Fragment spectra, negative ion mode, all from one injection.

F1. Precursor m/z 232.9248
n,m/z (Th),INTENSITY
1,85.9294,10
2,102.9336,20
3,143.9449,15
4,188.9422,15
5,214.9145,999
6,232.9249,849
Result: Reads as inorganic or metal-containing ion. Estimated probability 0.65.

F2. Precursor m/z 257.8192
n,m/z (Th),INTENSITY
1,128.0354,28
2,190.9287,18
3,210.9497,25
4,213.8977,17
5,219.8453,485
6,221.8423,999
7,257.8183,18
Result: Reads as inorganic or metal-containing ion. Estimated probability 0.80.

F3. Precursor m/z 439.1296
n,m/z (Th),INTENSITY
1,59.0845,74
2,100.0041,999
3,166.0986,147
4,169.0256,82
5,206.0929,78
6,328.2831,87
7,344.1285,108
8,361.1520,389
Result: Ranked ion formulas (unconfirmed): C18H23N4O7S- (score 0.70, explains 84%). The first would be C18H24N4O7S as [M-H]-. Under C18H23N4O7S-: assigned ions: 361.1520 C17H21N4O5-, 206.0929 C10H12N3O2-, 169.0256 C6H5N2O4-, 166.0986 C8H12N3O-, 100.0041 C3H2NO3-.
